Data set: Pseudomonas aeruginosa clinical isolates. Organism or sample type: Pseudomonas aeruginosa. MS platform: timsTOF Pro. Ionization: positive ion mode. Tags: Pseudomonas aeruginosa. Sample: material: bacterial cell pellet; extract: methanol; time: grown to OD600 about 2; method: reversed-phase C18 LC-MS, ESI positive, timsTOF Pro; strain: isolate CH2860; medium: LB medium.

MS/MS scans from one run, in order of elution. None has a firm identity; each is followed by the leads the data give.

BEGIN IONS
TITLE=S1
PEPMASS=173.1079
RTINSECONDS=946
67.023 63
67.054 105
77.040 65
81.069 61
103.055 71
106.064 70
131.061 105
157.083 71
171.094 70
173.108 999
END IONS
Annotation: Best ion formula, uncertain: C11H13N2+. A better scan would help confirm this.

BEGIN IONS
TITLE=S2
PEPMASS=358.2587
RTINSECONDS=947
74.059 999 C3H8NO+
88.039 232 C3H6NO2+
102.055 686 C4H8NO2+
103.059 135
134.081 529 C5H12NO3+
158.962 135
225.186 320 C14H25O2+
226.188 197
268.236 138
340.245 222
END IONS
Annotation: Ion C19H36NO5+, likely [M+H]+ of C19H35NO5; structure open. Likely class: Carboxylic acids and derivatives.
Structure candidates for C19H35NO5 [M+H]+, most likely first: 4-hydroxy-2-(3-oxopentadecanoylamino)butanoic acid, CCCCCCCCCCCCC(=O)CC(=O)NC(CCO)C(=O)O: 0.38 | something else: 0.62

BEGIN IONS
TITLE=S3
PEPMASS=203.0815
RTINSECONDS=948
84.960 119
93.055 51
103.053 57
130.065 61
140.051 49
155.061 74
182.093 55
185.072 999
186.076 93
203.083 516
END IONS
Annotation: Neutral losses: H2O to 185.072. Small ions: 130.065 C9H8N+, 93.055 C3H9O3+.

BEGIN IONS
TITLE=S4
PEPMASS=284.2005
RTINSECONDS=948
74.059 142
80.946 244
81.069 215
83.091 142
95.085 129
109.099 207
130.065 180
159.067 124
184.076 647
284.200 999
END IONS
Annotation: Small ions: 130.065 C9H8N+, 95.085 C7H11+. Often a marker: 130.065 (indole methylene); isomers are possible.

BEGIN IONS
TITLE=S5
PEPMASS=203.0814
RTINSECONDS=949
63.020 35
77.037 70
91.058 39
93.055 36
111.042 42
129.047 35
156.069 59
185.071 999 C11H9N2O+
186.074 132
203.081 333 C11H11N2O2+ precursor
END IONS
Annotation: Likely Vasicinone, O=c1c2ccccc2nc2n1CCC2O (C11H10N2O2, [M+H]+). Likely class: Diazanaphthalenes. A better scan would help confirm this.
Structure candidates for C11H10N2O2 [M+H]+, most likely first: Vasicinone, O=c1c2ccccc2nc2n1CCC2O: 0.83 | something else: 0.17

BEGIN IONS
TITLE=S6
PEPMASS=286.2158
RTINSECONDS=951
57.070 36 C4H9+
116.053 32
120.043 43
130.064 47 C9H8N+
158.062 59
159.068 320 C10H9NO+•
172.077 344 C11H10NO+
173.079 50
185.082 39
286.217 999 C19H28NO+ precursor
END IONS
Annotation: Ion C19H28NO+, likely [M+H]+ of C19H27NO; structure open. A better scan would help confirm this.
Structure candidates for C19H27NO [M+H]+, most likely first: 2-Decyl-1H-quinolin-4-one, CCCCCCCCCCc1cc(=O)c2ccccc2[nH]1: 0.46 | something else: 0.54

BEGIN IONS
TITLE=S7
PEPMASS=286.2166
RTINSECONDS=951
55.053 32
82.943 60
102.054 66
113.060 33
130.064 86 C9H8N+
159.068 422 C10H9NO+•
160.072 48
172.076 240 C11H10NO+
186.092 89 C12H12NO+
286.216 999 C19H28NO+ precursor
END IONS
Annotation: Tentatively 2-Decyl-1H-quinolin-4-one, CCCCCCCCCCc1cc(=O)c2ccccc2[nH]1 or a related isomer (C19H27NO, [M+H]+).
Structure candidates for C19H27NO [M+H]+, most likely first: 2-Decyl-1H-quinolin-4-one, CCCCCCCCCCc1cc(=O)c2ccccc2[nH]1: 0.52 | something else: 0.48

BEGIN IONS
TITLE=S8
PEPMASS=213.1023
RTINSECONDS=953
80.949 78
84.957 85
110.105 78
144.081 85 C10H10N+
155.062 130
169.076 410 C11H9N2+
170.084 236 C11H10N2+•
185.067 65
198.078 414 C12H10N2O+•
213.102 999 C13H13N2O+ precursor
END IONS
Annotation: Ion C13H13N2O+, likely [M+H]+ of C13H12N2O; structure open. A better scan would help confirm this.
Structure candidates for C13H12N2O [M+H]+, most likely first: Harmine, COc1ccc2c(c1)[nH]c1c(C)nccc12: 0.39 | 6-Methoxyharman, COc1ccc2[nH]c3c(C)nccc3c2c1: 0.10 | something else: 0.51

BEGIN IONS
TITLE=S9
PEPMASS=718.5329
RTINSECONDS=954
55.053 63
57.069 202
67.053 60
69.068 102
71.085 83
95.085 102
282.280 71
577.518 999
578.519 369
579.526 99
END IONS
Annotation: Small ions: 95.085 C7H11+, 71.085 C5H11+, 57.069 C4H9+.

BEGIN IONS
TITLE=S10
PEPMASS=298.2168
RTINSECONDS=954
95.087 124
116.049 127
120.046 201
130.065 154 C9H8N+
145.054 133
158.060 177 C10H8NO+
159.068 523 C10H9NO+•
172.076 999 C11H10NO+
173.083 396 C11H11NO+•
298.217 807 C20H28NO+ precursor
END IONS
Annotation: Ion C20H28NO+, likely [M+H]+ of C20H27NO; structure open. A better scan would help confirm this.
Structure candidates for C20H27NO [M+H]+, most likely first: 2-[(Z)-undec-4-enyl]-1H-quinolin-4-one, CCCCCCC=CCCCc1cc(=O)c2ccccc2[nH]1: 0.29 | 2-undec-3-enyl-1H-quinolin-4-one, CCCCCCCC=CCCc1cc(=O)c2ccccc2[nH]1: 0.04 | 3-ethyl-2-[(E)-non-2-enyl]-3H-quinolin-4-one, CCCCCCC=CCC1=Nc2ccccc2C(=O)C1CC: 0.03 | something else: 0.64

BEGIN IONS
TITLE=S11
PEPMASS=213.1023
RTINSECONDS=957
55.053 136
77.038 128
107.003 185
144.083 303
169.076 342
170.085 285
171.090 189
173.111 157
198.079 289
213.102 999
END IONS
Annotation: Tentatively Harmine, COc1ccc2c(c1)[nH]c1c(C)nccc12 or a related isomer (C13H12N2O, [M+H]+).

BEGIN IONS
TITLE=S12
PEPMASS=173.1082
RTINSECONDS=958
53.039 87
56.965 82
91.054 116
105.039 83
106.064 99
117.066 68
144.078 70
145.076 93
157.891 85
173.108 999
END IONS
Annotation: Best ion formula, uncertain: C11H13N2+. A better scan would help confirm this.

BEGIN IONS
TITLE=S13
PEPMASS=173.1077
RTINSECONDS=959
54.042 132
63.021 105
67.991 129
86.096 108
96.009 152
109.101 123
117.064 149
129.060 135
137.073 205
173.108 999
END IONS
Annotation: Ion formula C11H13N2+; adduct and structure open. A better scan would help confirm this.

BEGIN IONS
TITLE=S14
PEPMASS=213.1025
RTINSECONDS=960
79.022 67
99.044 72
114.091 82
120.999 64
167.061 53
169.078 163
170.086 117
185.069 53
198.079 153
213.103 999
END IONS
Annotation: Ion C13H13N2O+, likely [M+H]+ of C13H12N2O; structure open.

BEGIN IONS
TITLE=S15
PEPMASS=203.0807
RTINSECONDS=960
77.038 110 C6H5+ phenyl
84.960 51
90.032 64
92.049 64 C6H6N+
97.993 71
104.047 47
175.087 67 C10H11N2O+
185.071 999 C11H9N2O+
186.074 89
203.082 342 C11H11N2O2+ precursor
END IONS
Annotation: Likely Vasicinone, O=c1c2ccccc2nc2n1CCC2O (C11H10N2O2, [M+H]+). A better scan would help confirm this.
Structure candidates for C11H10N2O2 [M+H]+, most likely first: Vasicinone, O=c1c2ccccc2nc2n1CCC2O: 0.78 | something else: 0.22
